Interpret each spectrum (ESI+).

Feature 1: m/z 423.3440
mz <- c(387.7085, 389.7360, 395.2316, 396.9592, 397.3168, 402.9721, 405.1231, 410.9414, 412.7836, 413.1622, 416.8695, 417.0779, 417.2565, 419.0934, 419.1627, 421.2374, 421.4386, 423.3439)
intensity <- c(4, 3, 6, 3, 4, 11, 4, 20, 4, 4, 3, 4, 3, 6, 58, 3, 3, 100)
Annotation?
Ion formula probably C24H48NaO4+. This ion alone may not settle the call. Eluted at 688 s.

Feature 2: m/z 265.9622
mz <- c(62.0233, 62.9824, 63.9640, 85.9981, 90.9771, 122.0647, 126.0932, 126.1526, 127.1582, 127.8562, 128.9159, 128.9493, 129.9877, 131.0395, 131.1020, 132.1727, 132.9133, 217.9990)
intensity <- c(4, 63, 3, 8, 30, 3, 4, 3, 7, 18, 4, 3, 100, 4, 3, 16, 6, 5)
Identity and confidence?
Reads as inorganic or metal-containing ion. (p = 0.80). Eluted at 721 s.

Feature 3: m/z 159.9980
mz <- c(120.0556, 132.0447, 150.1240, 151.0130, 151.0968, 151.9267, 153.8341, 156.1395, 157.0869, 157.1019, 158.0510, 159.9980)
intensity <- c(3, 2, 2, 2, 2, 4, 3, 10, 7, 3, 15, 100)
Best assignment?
No annotation. Eluted at 706 s.

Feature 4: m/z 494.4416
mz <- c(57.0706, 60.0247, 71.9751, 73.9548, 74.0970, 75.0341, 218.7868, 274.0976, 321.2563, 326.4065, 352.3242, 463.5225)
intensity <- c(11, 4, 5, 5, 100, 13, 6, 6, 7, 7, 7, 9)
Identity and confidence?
Ion formula probably C27H60NO6+. A better scan would help confirm this. (p = 0.79). Eluted at 672 s.
Assigned peaks: 57.0706 = C4H9+

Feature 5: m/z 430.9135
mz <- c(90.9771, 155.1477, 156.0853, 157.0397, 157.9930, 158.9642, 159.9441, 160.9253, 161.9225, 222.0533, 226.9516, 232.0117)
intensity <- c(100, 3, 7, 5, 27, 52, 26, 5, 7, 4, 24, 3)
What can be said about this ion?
Reads as salt cluster ion (C6H6O12Na7+). (p = 0.84). Eluted at 716 s.

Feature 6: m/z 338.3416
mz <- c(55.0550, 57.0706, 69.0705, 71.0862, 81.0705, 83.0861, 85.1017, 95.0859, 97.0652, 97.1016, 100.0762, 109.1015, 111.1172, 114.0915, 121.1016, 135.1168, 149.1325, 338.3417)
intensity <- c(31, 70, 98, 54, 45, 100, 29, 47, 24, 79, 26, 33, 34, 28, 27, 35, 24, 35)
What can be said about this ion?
Likely the lipid FA 22:1 amide (C22H43NO, [M+H]+). (p = 0.85). Eluted at 705 s.
Assigned peaks: 55.0550 = C4H7+ | 57.0706 = C4H9+ | 69.0705 = C5H9+ | 71.0862 = C5H11+ | 81.0705 = C6H9+ | 83.0861 = C6H11+ | 85.1017 = C6H13+ | 95.0859 = C7H11+ | 97.0652 = C6H9O+ | 97.1016 = C7H13+ | 100.0762 = C5H10NO+ | 109.1015 = C8H13+ | 111.1172 = C8H15+ | 114.0915 = C6H12NO+ | 121.1016 = C9H13+ | 135.1168 = C10H15+ | 149.1325 = C11H17+ loss of C11H27NO | 338.3417 = precursor

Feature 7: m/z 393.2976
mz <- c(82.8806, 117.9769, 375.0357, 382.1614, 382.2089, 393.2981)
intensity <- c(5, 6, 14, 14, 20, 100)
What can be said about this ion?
The ion is C22H42NaO4+. This ion alone may not settle the call. Eluted at 695 s.

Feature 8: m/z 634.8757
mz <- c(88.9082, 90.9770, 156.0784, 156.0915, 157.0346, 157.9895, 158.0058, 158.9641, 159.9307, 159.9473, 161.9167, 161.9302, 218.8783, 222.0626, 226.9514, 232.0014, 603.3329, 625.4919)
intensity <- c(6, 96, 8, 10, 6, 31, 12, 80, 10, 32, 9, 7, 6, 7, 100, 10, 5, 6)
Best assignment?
Reads as inorganic or metal-containing ion. (p = 0.80). Eluted at 721 s.

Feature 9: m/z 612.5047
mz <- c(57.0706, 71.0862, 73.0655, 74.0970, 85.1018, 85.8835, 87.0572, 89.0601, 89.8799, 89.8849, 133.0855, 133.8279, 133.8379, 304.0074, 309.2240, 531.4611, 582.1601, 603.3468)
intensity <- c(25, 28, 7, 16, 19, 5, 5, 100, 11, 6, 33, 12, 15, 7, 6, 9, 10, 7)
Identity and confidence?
[M+NH4]+ of C32H66O9; a weak lead is CCCCCCCCCCCCCCCCOCCOCCOCCOCCOCCOCCOCCOCCO or something close to it. (p = 0.52). Eluted at 681 s.
Assigned peaks: 57.0706 = C4H9+ | 71.0862 = C5H11+ | 73.0655 = C4H9O+ | 85.1018 = C6H13+ | 531.4611 = C31H63O6+ loss of CH7NO3
Structure candidates for C32H66O9 [M+NH4]+, most likely first: CCCCCCCCCCCCCCCCOCCOCCOCCOCCOCCOCCOCCOCCO, p=52% | none of these, p=48%

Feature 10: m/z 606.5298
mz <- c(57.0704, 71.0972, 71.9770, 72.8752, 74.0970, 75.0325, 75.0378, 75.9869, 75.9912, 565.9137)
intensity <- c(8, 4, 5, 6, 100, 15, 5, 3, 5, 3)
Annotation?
Candidate ion formulas, none certain: C34H72NO7+ (34% of fragment height). Eluted at 686 s.

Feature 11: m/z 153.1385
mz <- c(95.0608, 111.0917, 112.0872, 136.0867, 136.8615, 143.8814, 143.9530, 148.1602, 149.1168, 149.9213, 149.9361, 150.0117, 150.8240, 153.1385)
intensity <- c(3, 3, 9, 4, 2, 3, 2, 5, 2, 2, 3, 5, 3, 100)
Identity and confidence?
The ion is C9H17N2+. A better scan would help confirm this. Eluted at 692 s.

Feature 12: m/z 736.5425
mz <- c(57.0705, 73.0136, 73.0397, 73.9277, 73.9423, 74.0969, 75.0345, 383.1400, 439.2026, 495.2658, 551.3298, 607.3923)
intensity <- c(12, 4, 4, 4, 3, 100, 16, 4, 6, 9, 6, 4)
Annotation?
Candidate ion formulas, none certain: C46H75NO4P+ (55% of fragment height). Eluted at 718 s.

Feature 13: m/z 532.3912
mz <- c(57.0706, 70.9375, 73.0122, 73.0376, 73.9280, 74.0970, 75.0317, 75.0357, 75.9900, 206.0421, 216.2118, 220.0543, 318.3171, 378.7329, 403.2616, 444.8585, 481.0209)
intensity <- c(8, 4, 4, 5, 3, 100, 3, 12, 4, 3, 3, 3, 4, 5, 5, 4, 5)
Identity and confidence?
Ion formula probably C32H55NO3P+. A better scan would help confirm this. (p = 0.70). Eluted at 689 s.
Assigned peaks: 57.0706 = C4H9+

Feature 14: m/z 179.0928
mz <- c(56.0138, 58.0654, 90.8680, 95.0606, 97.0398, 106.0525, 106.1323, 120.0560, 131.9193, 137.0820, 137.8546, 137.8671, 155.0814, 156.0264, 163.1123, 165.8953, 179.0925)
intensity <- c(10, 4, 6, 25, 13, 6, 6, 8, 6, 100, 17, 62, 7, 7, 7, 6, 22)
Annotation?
Ion formula probably C8H11N4O+. (p = 0.64). Eluted at 675 s.
Assigned peaks: 56.0138 = C2H2NO+ loss of C6H9N3 | 58.0654 = C3H8N+ loss of C5H3N3O | 95.0606 = C5H7N2+ loss of C3H4N2O | 97.0398 = C4H5N2O+ loss of C4H6N2 | 120.0560 = C6H6N3+ loss of C2H5NO | 137.0820 = C6H9N4+ loss of C2H2O | 179.0925 = precursor

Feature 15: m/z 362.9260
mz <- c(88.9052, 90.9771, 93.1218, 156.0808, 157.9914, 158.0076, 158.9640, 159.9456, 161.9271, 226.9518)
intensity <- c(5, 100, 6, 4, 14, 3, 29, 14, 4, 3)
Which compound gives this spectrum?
Reads as inorganic or metal-containing ion. (p = 0.80). Eluted at 724 s.

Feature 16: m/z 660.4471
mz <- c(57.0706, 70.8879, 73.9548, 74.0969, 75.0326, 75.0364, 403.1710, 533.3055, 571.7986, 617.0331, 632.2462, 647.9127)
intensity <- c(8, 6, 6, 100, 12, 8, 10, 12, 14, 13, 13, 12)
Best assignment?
Ion formula probably C38H62NO8+. (p = 0.78). Eluted at 672 s.
Assigned peaks: 57.0706 = C4H9+ | 74.0969 = C4H12N+

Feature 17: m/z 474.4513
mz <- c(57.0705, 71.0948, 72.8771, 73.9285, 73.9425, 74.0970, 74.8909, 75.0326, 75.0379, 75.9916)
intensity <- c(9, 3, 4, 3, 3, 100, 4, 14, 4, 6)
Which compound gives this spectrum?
Ion formula probably C28H60NO4+. (p = 0.64). Eluted at 688 s.
Assigned peaks: 57.0705 = C4H9+

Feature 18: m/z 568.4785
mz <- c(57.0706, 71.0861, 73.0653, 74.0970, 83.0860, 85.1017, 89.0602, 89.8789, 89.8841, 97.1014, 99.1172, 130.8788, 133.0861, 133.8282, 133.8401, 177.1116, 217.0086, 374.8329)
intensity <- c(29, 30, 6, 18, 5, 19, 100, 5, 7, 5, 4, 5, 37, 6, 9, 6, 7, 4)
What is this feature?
[M+NH4]+ of C30H62O8; a weak lead is CCCCCCCCCCCCCCCCOCCOCCOCCOCCOCCOCCOCCO or something close to it. (p = 0.63). Eluted at 682 s.
Assigned peaks: 57.0706 = C4H9+ | 71.0861 = C5H11+ | 73.0653 = C4H9O+ | 83.0860 = C6H11+ | 85.1017 = C6H13+ | 97.1014 = C7H13+ | 99.1172 = C7H15+
Structure candidates for C30H62O8 [M+NH4]+, most likely first: CCCCCCCCCCCCCCCCOCCOCCOCCOCCOCCOCCOCCO, p=63% | none of these, p=37%

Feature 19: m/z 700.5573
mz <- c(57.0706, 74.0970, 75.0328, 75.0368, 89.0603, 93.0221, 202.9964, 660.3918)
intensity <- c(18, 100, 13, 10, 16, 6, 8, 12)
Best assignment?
The ion is C36H78NO11+. A better scan would help confirm this. (p = 0.96). Eluted at 681 s.
Assigned peaks: 57.0706 = C4H9+ | 89.0603 = C4H9O2+

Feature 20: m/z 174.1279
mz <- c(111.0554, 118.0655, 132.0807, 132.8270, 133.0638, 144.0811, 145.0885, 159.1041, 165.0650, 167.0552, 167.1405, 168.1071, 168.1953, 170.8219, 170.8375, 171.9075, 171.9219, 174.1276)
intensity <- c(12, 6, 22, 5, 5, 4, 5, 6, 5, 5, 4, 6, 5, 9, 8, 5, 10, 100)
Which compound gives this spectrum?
Likely formula C12H15N ([M+H]+, ion C12H16N+). Eluted at 696 s.

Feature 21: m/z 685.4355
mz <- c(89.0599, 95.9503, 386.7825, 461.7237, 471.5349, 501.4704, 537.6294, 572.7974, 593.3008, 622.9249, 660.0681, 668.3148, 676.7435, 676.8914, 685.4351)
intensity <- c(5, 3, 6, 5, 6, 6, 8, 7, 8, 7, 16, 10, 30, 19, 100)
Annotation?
The ion is C42H63NaO4P+. This ion alone may not settle the call. Eluted at 716 s.

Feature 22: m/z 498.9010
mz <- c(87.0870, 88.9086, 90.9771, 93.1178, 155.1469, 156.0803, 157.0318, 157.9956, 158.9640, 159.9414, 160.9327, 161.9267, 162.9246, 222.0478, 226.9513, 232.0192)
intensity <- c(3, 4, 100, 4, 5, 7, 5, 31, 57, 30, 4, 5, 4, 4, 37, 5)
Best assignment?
Reads as salt cluster ion (C7H3O10F6Na6+). (p = 0.96). Eluted at 723 s.

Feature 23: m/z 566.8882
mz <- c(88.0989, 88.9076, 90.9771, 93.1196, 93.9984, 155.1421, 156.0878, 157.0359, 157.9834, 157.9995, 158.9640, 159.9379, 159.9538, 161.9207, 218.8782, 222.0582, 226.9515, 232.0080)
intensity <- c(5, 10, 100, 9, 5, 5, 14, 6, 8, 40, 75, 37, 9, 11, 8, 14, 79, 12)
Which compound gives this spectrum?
Reads as inorganic or metal-containing ion. (p = 0.80). Eluted at 720 s.

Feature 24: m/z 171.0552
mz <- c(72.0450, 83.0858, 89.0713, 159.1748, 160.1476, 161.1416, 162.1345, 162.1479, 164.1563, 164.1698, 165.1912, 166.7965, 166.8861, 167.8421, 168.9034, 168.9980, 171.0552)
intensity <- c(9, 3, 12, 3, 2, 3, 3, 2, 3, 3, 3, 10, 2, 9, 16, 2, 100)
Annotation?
No confident match or formula. Eluted at 717 s.

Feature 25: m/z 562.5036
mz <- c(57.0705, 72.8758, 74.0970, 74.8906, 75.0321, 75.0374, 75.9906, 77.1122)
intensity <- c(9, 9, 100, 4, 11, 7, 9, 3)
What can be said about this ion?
Candidate ion formulas, none certain: C32H68NO6+ (38% of fragment height). Eluted at 687 s.

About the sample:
Acquired on: Q Exactive HF
Study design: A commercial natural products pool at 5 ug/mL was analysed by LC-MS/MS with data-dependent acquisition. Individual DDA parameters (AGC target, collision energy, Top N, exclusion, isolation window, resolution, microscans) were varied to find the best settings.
Run type: blank
Dataset: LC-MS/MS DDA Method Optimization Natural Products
